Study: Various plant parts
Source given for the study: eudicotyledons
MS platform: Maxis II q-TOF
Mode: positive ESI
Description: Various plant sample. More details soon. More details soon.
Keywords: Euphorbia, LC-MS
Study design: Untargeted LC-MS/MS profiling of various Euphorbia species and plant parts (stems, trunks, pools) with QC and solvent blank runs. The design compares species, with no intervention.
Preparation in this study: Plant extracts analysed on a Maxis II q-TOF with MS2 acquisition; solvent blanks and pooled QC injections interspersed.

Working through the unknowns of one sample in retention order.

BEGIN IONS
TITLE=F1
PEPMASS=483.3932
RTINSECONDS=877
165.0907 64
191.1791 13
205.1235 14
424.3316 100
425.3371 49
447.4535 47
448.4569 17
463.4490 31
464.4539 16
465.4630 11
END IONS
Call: Ion formula probably C31H51N2O2+. Another ion of the same compound would help confirm this.

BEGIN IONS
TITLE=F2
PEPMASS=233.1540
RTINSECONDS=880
165.0907 100 C10H13O2+ loss of C5H8
166.0939 9
205.1210 13 C13H17O2+ loss of C2H4
233.1526 50 C15H21O2+ precursor
END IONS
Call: Ion C15H21O2+, likely [M+H]+ of C15H20O2; structure open. Confidence 0.72.

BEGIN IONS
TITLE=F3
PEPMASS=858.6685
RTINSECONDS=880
678.6035 7 C42H80NO5+ loss of C6H12O6
696.6122 100 C42H82NO6+ loss of C6H10O5
697.6156 49
698.6200 11
858.6663 8 C48H92NO11+ precursor
END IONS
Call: A weak lead: HexCer 42:2;O5, C48H91NO11, [M+H]+. A better scan would help confirm this. Confidence 0.59.

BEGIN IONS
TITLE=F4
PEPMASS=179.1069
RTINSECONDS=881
95.0860 1 C7H11+ loss of C4H4O2
105.0679 2
109.1005 3 C8H13+ loss of C3H2O2
123.1178 3
133.1004 3 C10H13+ loss of CH2O2
136.0912 2
137.0950 3 C9H13O+ loss of C2H2O
151.1097 5
161.0956 11 C11H13O+ loss of H2O
179.1053 100 C11H15O2+ precursor
END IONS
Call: Ion formula C11H15O2+; adduct and structure open. A better scan would help confirm this. Confidence 0.96.
Candidates for C11H14O2 [M+H]+, with the chance of each: 2,2,6-trimethyltricyclo[4.2.0.01,3]octane-4,5-dione, CC12CCC13C(C(=O)C2=O)C3(C)C, p=9%; 8a-methyl-4,4a,5,8-tetrahydronaphthalene-1,3-dione, CC12CC=CCC1CC(=O)CC2=O, p=3%; not listed, p=88%

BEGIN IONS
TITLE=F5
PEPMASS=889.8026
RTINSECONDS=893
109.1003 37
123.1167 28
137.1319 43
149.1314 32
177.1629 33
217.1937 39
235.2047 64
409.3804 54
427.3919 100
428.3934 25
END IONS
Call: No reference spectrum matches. No confident formula. By mass alone: 109.1003 C8H13+.

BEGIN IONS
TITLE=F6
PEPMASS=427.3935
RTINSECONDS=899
95.0860 25 C7H11+
109.0997 38
123.1163 23
137.1314 24
149.1314 27
191.1794 36
217.1943 23 C16H25+
235.2044 22 C16H27O+ loss of C14H24
409.3836 26 C30H49+ loss of H2O
427.3916 100 C30H51O+ precursor
END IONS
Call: Ion C30H51O+, likely [M+H]+ of C30H50O; structure open. Class: Prenol lipids. Confidence 0.72.

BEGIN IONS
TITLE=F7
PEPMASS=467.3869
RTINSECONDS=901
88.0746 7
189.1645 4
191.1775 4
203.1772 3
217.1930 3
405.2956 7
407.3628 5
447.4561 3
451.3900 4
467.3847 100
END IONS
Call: Ion formula probably C32H51O2+. A better scan would help confirm this.

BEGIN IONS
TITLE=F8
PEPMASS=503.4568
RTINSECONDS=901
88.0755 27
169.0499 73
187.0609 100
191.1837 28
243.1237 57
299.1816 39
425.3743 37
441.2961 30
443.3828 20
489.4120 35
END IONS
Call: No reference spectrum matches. No confident formula. By mass alone: 88.0755 C4H10NO+.
